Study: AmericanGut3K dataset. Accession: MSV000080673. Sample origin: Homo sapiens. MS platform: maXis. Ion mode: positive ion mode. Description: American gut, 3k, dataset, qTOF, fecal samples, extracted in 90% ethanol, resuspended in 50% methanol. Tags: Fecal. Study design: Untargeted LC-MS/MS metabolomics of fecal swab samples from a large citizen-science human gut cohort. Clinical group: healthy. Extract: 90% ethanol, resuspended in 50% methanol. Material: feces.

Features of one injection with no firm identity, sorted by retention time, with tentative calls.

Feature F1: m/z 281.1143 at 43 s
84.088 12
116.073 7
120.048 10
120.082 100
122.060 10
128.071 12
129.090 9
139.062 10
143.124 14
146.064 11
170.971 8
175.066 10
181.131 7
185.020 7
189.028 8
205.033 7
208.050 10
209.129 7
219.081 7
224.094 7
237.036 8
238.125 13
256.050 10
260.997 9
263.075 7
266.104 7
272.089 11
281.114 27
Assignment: Ion formula probably C14H13N6O+.

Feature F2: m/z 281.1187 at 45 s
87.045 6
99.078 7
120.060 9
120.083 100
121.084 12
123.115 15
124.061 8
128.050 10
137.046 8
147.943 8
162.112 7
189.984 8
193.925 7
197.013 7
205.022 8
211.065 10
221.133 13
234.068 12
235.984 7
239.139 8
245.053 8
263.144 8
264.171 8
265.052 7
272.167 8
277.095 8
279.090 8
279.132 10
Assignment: By mass alone: 128.050 C9H6N+, 87.045 C4H7O2+. Formula: undetermined. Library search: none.

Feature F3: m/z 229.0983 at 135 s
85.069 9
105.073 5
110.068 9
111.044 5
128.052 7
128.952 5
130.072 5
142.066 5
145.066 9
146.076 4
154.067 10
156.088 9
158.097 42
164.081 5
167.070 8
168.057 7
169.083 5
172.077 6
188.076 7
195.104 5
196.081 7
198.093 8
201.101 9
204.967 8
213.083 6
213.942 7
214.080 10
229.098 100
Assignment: Ion formula probably C13H13N2O2+. A better scan would help confirm this.

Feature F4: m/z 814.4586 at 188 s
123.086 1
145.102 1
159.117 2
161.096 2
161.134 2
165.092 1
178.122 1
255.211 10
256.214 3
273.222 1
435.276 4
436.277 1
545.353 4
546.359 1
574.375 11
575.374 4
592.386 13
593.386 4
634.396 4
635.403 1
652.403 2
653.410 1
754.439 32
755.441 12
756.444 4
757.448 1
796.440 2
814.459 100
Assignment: Ion formula probably C34H72NO20+. A better scan would help confirm this.
Peak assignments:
  814.459 C34H72NO20+ precursor
  754.439 C32H68NO18+ (C2H4O2 lost)
  634.396 C28H60NO14+
  545.353 C25H53O12+
  273.222 C19H29O+
  255.211 C19H27+
  161.096 C11H13O+
  159.117 C12H15+

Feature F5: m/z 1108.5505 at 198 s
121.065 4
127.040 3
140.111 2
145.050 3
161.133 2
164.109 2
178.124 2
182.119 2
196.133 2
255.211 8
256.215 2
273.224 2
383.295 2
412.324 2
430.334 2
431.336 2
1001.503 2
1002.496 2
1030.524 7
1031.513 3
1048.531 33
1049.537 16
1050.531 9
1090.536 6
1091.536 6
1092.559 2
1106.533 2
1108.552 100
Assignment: Mass differences fit H2O to 1090.536, C2H4O2 to 1048.531. By mass alone: 161.133 C12H17+, 127.040 C6H7O3+, 121.065 C8H9O+. Formula: undetermined. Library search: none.

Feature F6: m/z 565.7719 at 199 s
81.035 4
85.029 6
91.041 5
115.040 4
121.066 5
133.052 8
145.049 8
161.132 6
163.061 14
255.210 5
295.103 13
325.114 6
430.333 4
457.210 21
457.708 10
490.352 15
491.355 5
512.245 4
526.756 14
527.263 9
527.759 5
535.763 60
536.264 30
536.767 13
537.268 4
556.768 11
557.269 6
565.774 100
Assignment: By mass alone: 161.132 C12H17+, 85.029 C4H5O2+. Formula: undetermined. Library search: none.

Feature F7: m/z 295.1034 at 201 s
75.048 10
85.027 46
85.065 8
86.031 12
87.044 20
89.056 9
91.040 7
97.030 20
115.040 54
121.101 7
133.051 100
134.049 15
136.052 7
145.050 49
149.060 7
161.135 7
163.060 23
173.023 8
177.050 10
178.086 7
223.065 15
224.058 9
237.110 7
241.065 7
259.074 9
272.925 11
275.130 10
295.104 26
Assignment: Mass differences fit C5H8O4 to 163.060, C6H10O5 to 133.051, C6H12O6 to 115.040. By mass alone: 91.040 C3H7O3+, 87.044 C4H7O2+. Formula: undetermined. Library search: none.

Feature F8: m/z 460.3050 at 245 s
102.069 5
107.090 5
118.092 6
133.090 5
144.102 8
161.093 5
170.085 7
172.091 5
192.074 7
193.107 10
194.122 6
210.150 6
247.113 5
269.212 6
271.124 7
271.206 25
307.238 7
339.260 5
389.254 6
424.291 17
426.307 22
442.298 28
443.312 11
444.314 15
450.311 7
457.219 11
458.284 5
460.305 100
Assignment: Ion formula probably C27H42NO5+.

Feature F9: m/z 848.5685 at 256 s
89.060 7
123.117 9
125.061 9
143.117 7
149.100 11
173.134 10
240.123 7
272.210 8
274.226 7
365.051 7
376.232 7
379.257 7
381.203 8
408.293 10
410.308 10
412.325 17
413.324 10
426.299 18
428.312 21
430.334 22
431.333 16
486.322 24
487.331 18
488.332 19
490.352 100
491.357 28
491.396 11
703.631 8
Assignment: By mass alone: 123.117 C9H15+, 89.060 C4H9O2+. Formula: undetermined. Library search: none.

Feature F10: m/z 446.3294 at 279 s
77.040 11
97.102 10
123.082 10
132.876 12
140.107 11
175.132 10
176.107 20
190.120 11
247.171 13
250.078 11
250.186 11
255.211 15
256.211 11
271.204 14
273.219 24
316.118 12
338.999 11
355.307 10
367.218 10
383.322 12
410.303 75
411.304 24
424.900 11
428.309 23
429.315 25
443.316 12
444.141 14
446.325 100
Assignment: Ion formula probably C27H44NO4+. A better scan would help confirm this.

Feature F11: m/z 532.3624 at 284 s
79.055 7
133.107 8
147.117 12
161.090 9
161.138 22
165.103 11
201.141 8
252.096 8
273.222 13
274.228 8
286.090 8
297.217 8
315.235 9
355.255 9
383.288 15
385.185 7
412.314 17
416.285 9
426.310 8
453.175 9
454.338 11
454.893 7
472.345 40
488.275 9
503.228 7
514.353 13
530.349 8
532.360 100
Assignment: Mass differences fit H2O to 514.353. By mass alone: 147.117 C11H15+. Formula: undetermined. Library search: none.

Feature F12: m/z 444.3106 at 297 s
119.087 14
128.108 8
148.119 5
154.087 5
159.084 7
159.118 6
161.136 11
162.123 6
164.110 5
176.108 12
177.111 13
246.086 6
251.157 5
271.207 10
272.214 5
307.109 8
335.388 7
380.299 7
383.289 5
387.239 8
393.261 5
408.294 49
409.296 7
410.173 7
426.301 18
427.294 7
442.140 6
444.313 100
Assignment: Mass differences fit H2O to 426.301. By mass alone: 162.123 C6H16N3O2+. Formula: undetermined. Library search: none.

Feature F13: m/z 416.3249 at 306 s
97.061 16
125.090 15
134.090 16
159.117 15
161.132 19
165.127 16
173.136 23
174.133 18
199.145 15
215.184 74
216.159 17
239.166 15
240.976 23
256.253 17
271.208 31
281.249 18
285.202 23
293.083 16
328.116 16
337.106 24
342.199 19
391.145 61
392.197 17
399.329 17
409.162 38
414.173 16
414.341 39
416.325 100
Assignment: By mass alone: 161.132 C12H17+, 159.117 C12H15+. Formula: undetermined. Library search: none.

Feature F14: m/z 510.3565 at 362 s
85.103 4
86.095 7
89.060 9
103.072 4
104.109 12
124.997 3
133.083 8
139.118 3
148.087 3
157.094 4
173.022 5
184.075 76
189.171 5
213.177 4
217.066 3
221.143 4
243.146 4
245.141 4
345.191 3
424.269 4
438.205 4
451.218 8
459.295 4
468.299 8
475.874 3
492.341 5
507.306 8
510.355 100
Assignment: Ion C25H53NO7P+, likely [M+H]+ of C25H52NO7P; structure open. Likely class: Glycerophospholipids.
Peak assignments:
  510.355 C25H53NO7P+ precursor
  492.341 C25H51NO6P+ (H2O lost)
  184.075 C12H10NO+
  173.022 C3H10O6P+
